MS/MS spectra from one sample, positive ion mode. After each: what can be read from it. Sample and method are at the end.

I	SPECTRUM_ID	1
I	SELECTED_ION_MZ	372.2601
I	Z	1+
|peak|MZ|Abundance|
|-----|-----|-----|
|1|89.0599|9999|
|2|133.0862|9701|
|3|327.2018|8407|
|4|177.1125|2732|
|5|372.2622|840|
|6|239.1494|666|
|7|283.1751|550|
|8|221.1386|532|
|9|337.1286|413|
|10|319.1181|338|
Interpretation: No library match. No confident formula. Small ions: 133.0862 C6H13O3+, 89.0599 C4H9O2+. Elutes at 3.2 min.

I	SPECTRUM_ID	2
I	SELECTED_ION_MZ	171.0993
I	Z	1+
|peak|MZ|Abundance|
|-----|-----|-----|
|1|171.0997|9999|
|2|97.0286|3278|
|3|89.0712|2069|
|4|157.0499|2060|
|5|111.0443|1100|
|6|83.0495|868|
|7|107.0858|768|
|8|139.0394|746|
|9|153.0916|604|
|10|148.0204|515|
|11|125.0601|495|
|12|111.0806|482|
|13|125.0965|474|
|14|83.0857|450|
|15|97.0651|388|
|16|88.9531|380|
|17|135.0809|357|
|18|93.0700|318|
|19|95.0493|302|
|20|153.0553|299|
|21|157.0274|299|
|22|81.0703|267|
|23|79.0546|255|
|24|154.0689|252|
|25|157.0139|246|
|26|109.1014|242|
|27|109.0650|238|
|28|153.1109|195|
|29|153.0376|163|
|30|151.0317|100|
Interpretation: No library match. No confident formula. Small ions: 125.0601 C7H9O2+, 111.0443 C6H7O2+, 97.0651 C6H9O+, 97.0286 C5H5O2+, 95.0493 C6H7O+. Elutes at 3.2 min.

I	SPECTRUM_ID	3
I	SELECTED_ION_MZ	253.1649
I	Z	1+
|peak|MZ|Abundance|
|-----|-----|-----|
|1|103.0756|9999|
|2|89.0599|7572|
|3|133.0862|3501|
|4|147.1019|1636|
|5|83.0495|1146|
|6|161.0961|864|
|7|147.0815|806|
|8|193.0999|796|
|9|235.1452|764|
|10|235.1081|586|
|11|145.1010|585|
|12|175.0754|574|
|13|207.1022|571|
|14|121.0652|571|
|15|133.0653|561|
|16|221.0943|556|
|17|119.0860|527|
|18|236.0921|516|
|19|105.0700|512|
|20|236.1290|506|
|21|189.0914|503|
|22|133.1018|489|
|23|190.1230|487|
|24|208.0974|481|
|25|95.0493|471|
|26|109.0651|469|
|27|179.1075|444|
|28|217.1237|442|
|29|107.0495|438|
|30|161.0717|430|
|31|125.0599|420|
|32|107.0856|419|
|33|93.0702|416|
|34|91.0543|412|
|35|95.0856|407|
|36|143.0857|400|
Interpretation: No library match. No confident formula. Small ions: 147.1019 C7H15O3+, 133.0862 C6H13O3+, 103.0756 C5H11O2+, 89.0599 C4H9O2+. Elutes at 3.3 min.

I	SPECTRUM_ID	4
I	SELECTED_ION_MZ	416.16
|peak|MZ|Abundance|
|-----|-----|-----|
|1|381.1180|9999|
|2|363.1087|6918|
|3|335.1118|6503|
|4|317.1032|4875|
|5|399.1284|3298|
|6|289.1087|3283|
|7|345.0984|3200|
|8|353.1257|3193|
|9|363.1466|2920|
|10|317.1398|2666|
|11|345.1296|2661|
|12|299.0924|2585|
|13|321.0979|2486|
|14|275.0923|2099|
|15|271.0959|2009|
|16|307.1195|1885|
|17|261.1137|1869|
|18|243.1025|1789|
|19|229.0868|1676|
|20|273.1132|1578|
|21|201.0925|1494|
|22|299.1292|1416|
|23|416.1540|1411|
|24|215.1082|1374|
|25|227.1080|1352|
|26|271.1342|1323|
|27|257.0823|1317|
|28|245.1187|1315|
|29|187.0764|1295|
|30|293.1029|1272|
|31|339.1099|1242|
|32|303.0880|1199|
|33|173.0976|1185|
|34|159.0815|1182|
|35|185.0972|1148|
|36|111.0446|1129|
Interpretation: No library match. No confident formula. Small ions: 111.0446 C6H7O2+. Elutes at 3.3 min.

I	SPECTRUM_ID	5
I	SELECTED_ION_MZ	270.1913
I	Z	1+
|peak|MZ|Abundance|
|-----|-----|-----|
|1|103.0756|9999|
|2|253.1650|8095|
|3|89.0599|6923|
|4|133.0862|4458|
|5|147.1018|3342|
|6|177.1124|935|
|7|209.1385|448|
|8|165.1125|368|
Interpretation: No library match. No confident formula. Elutes at 3.3 min.

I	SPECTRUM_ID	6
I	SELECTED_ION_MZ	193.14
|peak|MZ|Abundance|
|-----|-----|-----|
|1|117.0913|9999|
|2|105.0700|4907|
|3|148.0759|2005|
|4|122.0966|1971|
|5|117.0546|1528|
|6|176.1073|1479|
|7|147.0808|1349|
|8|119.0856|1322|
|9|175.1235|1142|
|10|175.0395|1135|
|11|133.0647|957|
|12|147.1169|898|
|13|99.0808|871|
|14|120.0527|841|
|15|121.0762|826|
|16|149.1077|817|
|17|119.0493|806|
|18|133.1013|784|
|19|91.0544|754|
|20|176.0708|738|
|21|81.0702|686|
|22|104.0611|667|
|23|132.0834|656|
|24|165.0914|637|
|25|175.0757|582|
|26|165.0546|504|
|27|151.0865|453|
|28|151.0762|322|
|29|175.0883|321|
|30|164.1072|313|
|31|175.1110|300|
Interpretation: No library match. No confident formula. Elutes at 3.3 min.

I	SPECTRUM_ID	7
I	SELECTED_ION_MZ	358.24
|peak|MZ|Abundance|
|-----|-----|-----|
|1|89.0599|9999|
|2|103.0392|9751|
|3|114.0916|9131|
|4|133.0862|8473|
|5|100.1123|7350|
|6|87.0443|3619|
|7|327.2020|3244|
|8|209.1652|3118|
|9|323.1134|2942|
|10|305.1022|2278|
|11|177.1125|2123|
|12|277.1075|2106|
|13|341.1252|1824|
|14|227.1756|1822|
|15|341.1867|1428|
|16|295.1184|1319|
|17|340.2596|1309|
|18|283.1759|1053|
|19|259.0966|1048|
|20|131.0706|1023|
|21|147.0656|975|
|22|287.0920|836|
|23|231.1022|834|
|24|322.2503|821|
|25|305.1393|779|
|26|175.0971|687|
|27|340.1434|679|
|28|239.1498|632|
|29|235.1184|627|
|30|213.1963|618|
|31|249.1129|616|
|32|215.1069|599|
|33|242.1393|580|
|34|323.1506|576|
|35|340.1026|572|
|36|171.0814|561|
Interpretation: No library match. No confident formula. Small ions: 147.0656 C6H11O4+, 133.0862 C6H13O3+, 131.0706 C6H11O3+, 114.0916 C6H12NO+, 103.0392 C4H7O3+, 100.1123 C6H14N+, 89.0599 C4H9O2+, 87.0443 C4H7O2+. Elutes at 3.3 min.

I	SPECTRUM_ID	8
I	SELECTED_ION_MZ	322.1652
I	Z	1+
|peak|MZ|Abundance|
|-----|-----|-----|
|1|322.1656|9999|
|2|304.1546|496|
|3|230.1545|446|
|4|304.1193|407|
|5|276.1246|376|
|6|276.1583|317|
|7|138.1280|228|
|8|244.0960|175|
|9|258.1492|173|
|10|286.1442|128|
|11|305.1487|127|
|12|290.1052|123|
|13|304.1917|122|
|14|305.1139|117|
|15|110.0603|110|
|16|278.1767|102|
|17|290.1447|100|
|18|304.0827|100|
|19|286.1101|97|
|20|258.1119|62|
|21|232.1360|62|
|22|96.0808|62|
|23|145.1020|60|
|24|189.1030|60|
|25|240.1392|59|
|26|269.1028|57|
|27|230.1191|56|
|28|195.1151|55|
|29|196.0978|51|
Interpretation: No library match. No confident formula. Small ions: 138.1280 C9H16N+, 110.0603 C6H8NO+, 96.0808 C6H10N+. Elutes at 3.3 min.

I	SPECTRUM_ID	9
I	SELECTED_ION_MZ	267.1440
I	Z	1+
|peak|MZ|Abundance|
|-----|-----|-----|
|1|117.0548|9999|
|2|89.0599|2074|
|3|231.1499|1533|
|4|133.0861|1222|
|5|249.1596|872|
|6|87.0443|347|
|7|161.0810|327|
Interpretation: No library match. No confident formula. Small ions: 133.0861 C6H13O3+, 117.0548 C5H9O3+, 89.0599 C4H9O2+. Elutes at 3.3 min.

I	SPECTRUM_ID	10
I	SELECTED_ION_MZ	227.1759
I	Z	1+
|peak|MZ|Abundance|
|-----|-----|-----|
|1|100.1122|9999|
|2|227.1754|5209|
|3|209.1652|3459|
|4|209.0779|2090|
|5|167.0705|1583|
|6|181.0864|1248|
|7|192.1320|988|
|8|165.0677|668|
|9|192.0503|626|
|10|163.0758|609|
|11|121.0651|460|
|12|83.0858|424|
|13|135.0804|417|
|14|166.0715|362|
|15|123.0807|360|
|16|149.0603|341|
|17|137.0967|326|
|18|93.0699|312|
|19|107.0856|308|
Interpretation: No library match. No confident formula. Small ions: 100.1122 C6H14N+. Elutes at 3.3 min.

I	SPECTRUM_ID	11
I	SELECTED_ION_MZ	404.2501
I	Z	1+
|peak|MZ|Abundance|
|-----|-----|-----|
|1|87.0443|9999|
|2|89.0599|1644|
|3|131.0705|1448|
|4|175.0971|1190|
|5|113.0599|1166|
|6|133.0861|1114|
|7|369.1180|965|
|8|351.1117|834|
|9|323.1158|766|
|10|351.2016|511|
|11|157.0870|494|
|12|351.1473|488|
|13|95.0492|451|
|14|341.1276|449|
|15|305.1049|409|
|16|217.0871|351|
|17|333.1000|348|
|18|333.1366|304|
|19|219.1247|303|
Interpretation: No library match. No confident formula. Small ions: 133.0861 C6H13O3+, 131.0705 C6H11O3+, 113.0599 C6H9O2+, 89.0599 C4H9O2+, 87.0443 C4H7O2+. Elutes at 3.3 min.

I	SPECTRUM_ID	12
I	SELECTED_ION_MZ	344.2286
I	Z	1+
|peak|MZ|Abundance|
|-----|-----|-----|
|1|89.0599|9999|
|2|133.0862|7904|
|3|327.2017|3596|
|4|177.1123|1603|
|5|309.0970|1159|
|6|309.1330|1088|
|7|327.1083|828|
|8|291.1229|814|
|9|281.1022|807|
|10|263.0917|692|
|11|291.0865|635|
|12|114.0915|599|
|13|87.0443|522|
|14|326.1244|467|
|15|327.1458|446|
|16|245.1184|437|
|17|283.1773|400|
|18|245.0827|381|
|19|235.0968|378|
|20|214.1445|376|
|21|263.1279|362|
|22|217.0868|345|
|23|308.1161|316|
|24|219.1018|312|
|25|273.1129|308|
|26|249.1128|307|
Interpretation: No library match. No confident formula. Small ions: 133.0862 C6H13O3+, 114.0915 C6H12NO+, 89.0599 C4H9O2+, 87.0443 C4H7O2+. Elutes at 3.3 min.

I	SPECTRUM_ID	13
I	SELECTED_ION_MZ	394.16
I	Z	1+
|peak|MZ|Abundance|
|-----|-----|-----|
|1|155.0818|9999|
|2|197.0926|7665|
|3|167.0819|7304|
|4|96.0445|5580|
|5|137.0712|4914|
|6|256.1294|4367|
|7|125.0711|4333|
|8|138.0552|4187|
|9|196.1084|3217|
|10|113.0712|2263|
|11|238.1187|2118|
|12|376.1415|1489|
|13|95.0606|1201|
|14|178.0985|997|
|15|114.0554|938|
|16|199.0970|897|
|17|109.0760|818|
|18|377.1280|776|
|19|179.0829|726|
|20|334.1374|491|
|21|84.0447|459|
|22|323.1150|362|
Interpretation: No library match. No confident formula. Small ions: 167.0819 C8H11N2O2+, 155.0818 C7H11N2O2+, 138.0552 C7H8NO2+, 137.0712 C7H9N2O+, 125.0711 C6H9N2O+, 114.0554 C5H8NO2+, 113.0712 C5H9N2O+, 109.0760 C6H9N2+, 96.0445 C5H6NO+, 95.0606 C5H7N2+. Elutes at 3.3 min.

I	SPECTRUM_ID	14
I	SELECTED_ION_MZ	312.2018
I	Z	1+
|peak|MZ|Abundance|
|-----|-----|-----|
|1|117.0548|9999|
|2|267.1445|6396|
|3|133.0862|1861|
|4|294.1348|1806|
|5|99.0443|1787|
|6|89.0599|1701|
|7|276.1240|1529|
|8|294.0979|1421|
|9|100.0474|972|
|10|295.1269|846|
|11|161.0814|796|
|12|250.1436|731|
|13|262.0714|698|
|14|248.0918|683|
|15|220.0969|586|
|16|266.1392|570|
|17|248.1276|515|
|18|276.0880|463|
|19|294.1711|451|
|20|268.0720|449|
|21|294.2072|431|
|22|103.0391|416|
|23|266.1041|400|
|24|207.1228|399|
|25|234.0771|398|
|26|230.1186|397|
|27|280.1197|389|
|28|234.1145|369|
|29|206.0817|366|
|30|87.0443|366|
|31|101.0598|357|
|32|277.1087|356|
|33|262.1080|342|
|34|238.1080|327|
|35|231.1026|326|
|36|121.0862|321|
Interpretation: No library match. No confident formula. Small ions: 133.0862 C6H13O3+, 99.0443 C5H7O2+, 89.0599 C4H9O2+. Elutes at 3.3 min.

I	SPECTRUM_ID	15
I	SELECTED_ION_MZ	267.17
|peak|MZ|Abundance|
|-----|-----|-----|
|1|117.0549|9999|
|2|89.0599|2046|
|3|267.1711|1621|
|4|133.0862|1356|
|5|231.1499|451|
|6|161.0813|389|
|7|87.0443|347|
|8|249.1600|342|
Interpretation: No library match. No confident formula. Small ions: 133.0862 C6H13O3+, 117.0549 C5H9O3+, 89.0599 C4H9O2+. Elutes at 3.3 min.

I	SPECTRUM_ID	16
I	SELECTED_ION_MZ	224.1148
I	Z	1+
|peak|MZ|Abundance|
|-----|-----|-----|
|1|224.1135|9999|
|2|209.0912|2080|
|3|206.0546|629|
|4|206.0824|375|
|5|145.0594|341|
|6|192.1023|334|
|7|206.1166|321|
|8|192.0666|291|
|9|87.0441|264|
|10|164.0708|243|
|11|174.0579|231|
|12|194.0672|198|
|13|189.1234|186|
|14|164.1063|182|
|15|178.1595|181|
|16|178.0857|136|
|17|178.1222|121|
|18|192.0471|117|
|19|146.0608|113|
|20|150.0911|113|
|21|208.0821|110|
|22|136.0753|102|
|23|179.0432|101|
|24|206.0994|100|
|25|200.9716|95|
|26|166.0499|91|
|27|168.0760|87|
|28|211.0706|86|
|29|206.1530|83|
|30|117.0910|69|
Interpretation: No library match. No confident formula. Small ions: 150.0911 C9H12NO+, 87.0441 C4H7O2+. Elutes at 3.4 min.

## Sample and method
Source given for the study: environmental samples
Instrument: Q Exactive
Sample metadata: material: reef seawater dissolved organic matter (PPL extract); setting: coral reef, Moorea; extract: solid-phase extraction (PPL)
Study: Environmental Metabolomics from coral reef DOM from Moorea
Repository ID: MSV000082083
